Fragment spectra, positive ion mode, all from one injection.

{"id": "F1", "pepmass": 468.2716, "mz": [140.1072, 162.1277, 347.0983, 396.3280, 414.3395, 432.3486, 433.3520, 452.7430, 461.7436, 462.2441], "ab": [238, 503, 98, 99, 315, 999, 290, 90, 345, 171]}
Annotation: Fragments with one fitting formula: 162.1277 C11H16N+. tR 121 s.

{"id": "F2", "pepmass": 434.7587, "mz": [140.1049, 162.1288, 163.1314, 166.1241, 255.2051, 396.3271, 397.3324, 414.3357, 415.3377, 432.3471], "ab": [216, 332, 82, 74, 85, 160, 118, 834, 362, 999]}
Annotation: Fragments with one fitting formula: 166.1241 C10H16NO+, 162.1288 C11H16N+. tR 125 s.

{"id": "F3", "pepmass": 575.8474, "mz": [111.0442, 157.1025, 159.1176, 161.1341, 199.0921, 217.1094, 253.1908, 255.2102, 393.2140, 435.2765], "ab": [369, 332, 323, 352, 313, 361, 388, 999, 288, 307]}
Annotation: Fragments with one fitting formula: 159.1176 C12H15+, 157.1025 C12H13+. tR 133 s.

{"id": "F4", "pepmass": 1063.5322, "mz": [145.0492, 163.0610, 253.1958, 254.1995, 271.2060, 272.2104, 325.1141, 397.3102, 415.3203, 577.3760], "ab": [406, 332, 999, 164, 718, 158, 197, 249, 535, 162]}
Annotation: Tentatively CC(CCC1(O)OC2CC3C4CC=C5CC(OC6OC(CO)C(OC7OC(CO)C(O)C(O)C7OC7OC(CO)C(O)C(O)C7O)C(O)C6O)CCC5(C)C4CCC3(C)C2C1C)COC1OC(CO)C(O)C(O)C1O or a related isomer (C51H84O24, [M+H-H2O]+). Likely class: Steroids and steroid derivatives. Estimated probability 0.51. tR 161 s.
Fragment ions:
  m/z 415.3203 C27H43O3+
  m/z 397.3102 C27H41O2+
  m/z 325.1141 C12H21O10+
  m/z 271.2060 C19H27O+
  m/z 253.1958 C19H25+
  m/z 163.0610 C6H11O5+
  m/z 145.0492 C6H9O4+

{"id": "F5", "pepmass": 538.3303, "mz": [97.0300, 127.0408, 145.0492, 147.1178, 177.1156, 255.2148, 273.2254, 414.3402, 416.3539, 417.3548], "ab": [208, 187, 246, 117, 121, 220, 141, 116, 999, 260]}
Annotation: Fragments with one fitting formula: 147.1178 C11H15+. tR 161 s.

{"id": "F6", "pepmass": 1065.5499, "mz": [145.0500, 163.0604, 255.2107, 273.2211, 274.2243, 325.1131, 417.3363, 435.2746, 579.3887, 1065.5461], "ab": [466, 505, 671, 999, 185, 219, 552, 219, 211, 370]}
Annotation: Best ion formula, uncertain: C51H83O23+. Likely class: Steroids and steroid derivatives. The selected precursor is its M+2 isotope peak. Estimated probability 0.84. tR 163 s.

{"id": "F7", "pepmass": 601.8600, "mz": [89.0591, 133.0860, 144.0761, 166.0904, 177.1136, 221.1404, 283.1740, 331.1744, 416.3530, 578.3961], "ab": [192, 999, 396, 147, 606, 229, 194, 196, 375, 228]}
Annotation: Fragments with one fitting formula: 144.0761 C5H10N3O2+, 89.0591 C4H9O2+. tR 169 s.

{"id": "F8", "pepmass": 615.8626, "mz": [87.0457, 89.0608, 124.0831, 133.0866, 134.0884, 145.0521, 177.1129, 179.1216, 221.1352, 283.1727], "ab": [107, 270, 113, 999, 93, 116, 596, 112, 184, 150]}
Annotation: Fragments with one fitting formula: 133.0866 C6H13O3+, 89.0608 C4H9O2+. tR 172 s.

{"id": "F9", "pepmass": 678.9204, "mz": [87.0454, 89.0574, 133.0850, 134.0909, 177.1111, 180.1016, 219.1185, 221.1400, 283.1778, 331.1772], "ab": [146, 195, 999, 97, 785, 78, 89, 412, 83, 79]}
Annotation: Unassigned. tR 181 s.

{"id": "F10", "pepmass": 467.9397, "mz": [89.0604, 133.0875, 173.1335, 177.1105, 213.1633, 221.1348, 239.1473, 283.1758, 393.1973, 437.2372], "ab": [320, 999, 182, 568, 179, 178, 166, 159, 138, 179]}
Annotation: Fragments with one fitting formula: 173.1335 C13H17+, 89.0604 C4H9O2+. tR 183 s.

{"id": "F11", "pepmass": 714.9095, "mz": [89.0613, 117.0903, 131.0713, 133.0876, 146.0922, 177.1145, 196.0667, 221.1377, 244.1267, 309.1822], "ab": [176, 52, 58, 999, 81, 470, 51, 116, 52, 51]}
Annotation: Fragments with one fitting formula: 146.0922 C5H12N3O2+, 131.0713 C6H11O3+. tR 185 s.

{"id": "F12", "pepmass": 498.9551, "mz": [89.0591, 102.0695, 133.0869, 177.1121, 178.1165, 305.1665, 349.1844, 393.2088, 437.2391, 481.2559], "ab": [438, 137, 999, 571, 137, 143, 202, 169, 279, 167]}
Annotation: Fragments with one fitting formula: 133.0869 C6H13O3+, 89.0591 C4H9O2+. tR 188 s.

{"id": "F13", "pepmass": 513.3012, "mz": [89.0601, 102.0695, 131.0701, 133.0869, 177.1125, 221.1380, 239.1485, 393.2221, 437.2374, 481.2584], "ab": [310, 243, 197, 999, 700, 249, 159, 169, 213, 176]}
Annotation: Fragments with one fitting formula: 133.0869 C6H13O3+, 89.0601 C4H9O2+. tR 190 s.

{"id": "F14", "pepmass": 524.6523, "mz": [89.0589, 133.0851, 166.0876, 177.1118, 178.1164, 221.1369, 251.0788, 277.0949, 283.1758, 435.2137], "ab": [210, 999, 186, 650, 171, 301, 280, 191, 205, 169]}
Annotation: Fragments with one fitting formula: 166.0876 C9H12NO2+, 89.0589 C4H9O2+. tR 192 s.

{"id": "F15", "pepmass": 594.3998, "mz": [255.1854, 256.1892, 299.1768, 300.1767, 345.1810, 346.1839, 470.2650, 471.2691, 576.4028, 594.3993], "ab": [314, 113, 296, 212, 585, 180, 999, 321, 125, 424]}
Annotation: Ion formula C33H56NO8+; adduct and structure open. This scan alone may not settle the call. tR 195 s.

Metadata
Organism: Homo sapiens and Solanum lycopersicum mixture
MS platform: maXis
Extract: 70/30 methanol/water, SPE Oasis HLB
Material: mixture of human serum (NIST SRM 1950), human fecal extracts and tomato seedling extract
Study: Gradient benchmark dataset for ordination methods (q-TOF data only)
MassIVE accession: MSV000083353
